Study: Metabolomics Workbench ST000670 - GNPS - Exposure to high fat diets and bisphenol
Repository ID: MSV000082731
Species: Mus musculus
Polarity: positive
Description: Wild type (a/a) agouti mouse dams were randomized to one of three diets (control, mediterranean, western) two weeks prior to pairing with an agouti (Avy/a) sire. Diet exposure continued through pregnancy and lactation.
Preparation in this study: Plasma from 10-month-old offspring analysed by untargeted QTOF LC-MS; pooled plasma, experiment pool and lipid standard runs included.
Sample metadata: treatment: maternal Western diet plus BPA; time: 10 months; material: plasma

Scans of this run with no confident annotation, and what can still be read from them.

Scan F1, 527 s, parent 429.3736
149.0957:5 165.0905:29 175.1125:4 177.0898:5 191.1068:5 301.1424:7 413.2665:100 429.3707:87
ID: The ion is C29H49O2+. This scan alone may not settle the call.

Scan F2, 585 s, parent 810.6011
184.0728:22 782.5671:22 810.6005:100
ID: C46H85NO8P+; most likely C46H84NO8P as [M+H]+. No structure assigned. Likely class: Glycerophospholipids.
Peak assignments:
- m/z 810.6005 precursor
- m/z 782.5671 C44H81NO8P+
- m/z 184.0728 C5H15NO4P+

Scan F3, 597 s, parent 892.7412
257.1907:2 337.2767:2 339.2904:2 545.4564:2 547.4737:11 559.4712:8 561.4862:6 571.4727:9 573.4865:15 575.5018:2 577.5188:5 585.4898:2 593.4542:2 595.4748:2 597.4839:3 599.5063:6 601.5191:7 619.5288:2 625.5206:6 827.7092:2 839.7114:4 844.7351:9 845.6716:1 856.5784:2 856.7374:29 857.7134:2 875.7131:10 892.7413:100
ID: The ion is C57H98NO6+. Likely class: Glycerolipids.
Peak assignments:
- m/z 892.7413 precursor
- m/z 875.7131 C57H95O6+
- m/z 839.7114 C54H95O6+
- m/z 827.7092 C53H95O6+
- m/z 625.5206 C41H69O4+
- m/z 619.5288 C39H71O5+
- m/z 601.5191 C39H69O4+
- m/z 599.5063 C39H67O4+
- m/z 597.4839 C39H65O4+
- m/z 595.4748 C39H63O4+
- m/z 593.4542 C39H61O4+
- m/z 585.4898 C38H65O4+
- m/z 577.5188 C37H69O4+
- m/z 575.5018 C37H67O4+
- m/z 573.4865 C37H65O4+
- m/z 571.4727 C37H63O4+
- m/z 561.4862 C36H65O4+
- m/z 559.4712 C36H63O4+
- m/z 547.4737 C35H63O4+
- m/z 545.4564 C35H61O4+
- m/z 339.2904 C21H39O3+
- m/z 257.1907 C18H25O+

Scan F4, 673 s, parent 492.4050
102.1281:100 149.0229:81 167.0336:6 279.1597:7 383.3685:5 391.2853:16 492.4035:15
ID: Ion formula probably C30H54NO4+. This scan alone may not settle the call.
Peak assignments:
- m/z 492.4035 precursor
- m/z 391.2853 C24H39O4+
- m/z 383.3685 C28H47+
- m/z 279.1597 C16H23O4+
- m/z 167.0336 C8H7O4+
- m/z 149.0229 C8H5O3+

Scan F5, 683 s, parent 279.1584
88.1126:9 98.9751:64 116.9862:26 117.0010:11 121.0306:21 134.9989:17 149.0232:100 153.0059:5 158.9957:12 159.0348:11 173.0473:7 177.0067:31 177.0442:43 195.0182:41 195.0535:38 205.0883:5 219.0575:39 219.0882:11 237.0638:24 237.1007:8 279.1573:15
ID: C16H23O4+; most likely C16H22O4 as [M+H]+. No structure assigned. Much of the strong signal is not assigned to this ion.

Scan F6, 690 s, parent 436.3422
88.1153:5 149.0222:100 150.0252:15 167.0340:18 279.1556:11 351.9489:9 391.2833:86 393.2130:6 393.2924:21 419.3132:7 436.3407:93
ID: The ion is C26H46NO4+. This scan alone may not settle the call.

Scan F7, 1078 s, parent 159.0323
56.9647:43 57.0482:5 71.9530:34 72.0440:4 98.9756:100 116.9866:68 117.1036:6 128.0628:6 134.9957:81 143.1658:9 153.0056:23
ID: Reads as inorganic or metal-containing ion.

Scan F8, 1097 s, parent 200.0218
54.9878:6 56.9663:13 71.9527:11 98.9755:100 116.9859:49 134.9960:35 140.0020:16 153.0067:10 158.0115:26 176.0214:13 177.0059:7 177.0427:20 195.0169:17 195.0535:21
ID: Probably not a sample metabolite as such: calcium adduct ion, CaC6H10NO4+.
